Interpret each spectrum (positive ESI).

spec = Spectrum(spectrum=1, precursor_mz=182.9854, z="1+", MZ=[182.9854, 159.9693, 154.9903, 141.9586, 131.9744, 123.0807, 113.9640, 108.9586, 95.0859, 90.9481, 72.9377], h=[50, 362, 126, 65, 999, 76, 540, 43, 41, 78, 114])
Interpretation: Reads as iron adduct ion (FeC5H7N2O2+). This scan alone may not settle the call. tR 6.1 min.

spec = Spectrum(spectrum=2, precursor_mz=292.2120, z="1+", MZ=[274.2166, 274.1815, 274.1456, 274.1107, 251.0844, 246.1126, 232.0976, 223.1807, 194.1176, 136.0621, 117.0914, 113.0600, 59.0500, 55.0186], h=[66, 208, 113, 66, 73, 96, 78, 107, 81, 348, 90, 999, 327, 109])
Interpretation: C14H30NO5+; most likely C14H26O5 as [M+NH4]+. No structure assigned. This scan alone may not settle the call. tR 6.1 min.
Fragment ions: 55.0186 C3H3O+; 59.0500 C3H7O+; 113.0600 C6H9O2+; 117.0914 C6H13O2+; 194.1176 C11H16NO2+ (loss of C3H14O3)

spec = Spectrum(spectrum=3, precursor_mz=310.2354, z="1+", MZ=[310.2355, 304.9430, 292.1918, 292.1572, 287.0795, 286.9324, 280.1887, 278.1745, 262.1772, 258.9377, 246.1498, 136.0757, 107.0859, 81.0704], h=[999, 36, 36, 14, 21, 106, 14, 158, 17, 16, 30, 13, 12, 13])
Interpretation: Composition C16H33NNaO3+; not identified further. Another ion of the same compound would help confirm this. tR 6.1 min.

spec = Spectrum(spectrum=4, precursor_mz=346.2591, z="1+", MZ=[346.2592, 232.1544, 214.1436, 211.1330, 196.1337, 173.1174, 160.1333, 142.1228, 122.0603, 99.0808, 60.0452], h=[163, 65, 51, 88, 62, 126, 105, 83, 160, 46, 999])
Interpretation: C18H36NO5+; most likely C18H35NO5 as [M+H]+. No structure assigned. This scan alone may not settle the call. tR 6.1 min.
Fragment ions: 60.0452 C2H6NO+; 99.0808 C6H11O+; 122.0603 C7H8NO+; 142.1228 C8H16NO+; 160.1333 C8H18NO2+; 173.1174 C9H17O3+; 214.1436 C11H20NO3+; 232.1544 C11H22NO4+; 346.2592 C18H36NO5+ precursor

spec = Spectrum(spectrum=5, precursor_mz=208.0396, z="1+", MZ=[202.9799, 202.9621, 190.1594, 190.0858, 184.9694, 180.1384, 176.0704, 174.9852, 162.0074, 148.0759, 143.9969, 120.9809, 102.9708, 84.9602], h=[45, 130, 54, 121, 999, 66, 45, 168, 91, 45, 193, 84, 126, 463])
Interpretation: Reads as inorganic or metal-containing ion. tR 6.2 min.

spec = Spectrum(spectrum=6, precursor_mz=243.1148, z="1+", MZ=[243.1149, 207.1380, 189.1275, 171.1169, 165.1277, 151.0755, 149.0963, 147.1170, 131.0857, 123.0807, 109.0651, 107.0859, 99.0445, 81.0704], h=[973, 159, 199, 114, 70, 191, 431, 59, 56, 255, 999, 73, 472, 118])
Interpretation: Candidate ion formulas, none certain: C12H20O3P+ (81% of fragment height); C13H20ClO2+ (98% of fragment height). The first would be C12H19O3P as [M+H]+. Assuming C12H20O3P+: peaks explained: 147.1170 C11H15+, 131.0857 C10H11+, 107.0859 C8H11+, 81.0704 C6H9+. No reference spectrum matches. tR 6.2 min.

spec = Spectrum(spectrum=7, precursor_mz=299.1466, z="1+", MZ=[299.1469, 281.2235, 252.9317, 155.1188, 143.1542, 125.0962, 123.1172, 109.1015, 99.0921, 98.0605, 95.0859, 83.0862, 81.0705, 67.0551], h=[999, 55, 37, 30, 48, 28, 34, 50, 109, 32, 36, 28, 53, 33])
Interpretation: Fragments with one fitting formula: 143.1542 C8H19N2+, 125.0962 C8H13O+, 123.1172 C9H15+, 109.1015 C8H13+, 99.0921 C5H11N2+, 98.0605 C5H8NO+, 95.0859 C7H11+, 83.0862 C6H11+, 81.0705 C6H9+. No confident formula. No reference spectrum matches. tR 6.2 min.

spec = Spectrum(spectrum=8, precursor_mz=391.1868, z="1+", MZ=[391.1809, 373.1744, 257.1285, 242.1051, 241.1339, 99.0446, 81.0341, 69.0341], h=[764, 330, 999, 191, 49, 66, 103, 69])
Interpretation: Fragments with one fitting formula: 99.0446 C5H7O2+, 81.0341 C5H5O+, 69.0341 C4H5O+. No confident formula. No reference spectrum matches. tR 6.2 min.

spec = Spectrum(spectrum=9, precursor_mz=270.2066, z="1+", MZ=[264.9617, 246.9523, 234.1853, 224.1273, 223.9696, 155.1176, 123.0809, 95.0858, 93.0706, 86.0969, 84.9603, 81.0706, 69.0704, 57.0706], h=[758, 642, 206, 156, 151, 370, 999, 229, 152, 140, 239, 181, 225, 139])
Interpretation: Best ion formula, uncertain: C15H28NO3+. tR 6.3 min.
Fragment ions: 57.0706 C4H9+; 69.0704 C5H9+; 81.0706 C6H9+; 93.0706 C7H9+; 95.0858 C7H11+; 123.0809 C8H11O+; 234.1853 C15H24NO+ (loss of 2 H2O)

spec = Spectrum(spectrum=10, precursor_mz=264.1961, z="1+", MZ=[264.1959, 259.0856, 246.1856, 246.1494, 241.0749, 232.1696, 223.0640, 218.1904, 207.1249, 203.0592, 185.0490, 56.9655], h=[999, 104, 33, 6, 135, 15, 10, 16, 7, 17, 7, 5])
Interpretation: Best ion formula, uncertain: C16H26NO2+. tR 6.3 min.

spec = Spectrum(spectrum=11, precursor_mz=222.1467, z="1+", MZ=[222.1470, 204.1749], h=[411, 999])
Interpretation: Composition C11H21NNaO2+; not identified further. Another ion of the same compound would help confirm this. Much of the strong signal is not assigned to this ion. tR 6.4 min.

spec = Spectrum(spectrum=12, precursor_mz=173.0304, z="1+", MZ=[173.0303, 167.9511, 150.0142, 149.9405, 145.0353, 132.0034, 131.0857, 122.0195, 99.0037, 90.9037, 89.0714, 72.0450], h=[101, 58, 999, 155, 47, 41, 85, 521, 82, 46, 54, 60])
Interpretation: No confident formula. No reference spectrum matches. tR 6.4 min.

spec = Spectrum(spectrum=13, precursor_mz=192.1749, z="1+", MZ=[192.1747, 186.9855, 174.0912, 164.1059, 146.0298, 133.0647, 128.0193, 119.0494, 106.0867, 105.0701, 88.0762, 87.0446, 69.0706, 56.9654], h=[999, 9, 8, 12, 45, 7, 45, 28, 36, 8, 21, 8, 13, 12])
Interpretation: Fragments with one fitting formula: 105.0701 C8H9+, 69.0706 C5H9+. No confident formula. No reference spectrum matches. tR 6.5 min.

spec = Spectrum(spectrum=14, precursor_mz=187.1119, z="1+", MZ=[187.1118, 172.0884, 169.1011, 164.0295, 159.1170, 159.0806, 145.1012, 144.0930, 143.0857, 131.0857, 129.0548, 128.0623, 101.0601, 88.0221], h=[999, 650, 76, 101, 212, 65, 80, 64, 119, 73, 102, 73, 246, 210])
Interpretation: Best ion formula, uncertain: C13H15O+. tR 6.5 min.
Fragment ions: 128.0623 C10H8+•; 131.0857 C10H11+ (loss of C3H4O); 143.0857 C11H11+ (loss of C2H4O); 145.1012 C11H13+ (loss of C2H2O); 159.0806 C11H11O+ (loss of C2H4); 159.1170 C12H15+ (loss of CO); 169.1011 C13H13+ (loss of H2O); 172.0884 C12H12O+•; 187.1118 C13H15O+ precursor

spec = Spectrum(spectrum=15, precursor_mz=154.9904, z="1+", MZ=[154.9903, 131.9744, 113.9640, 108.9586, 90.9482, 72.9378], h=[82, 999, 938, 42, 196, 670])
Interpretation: Reads as inorganic or metal-containing ion. tR 6.5 min.

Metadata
Source given for the study: environmental samples
Sample: material: algae extract; extract: PPL solid-phase extraction; method: laboratory 7
Title: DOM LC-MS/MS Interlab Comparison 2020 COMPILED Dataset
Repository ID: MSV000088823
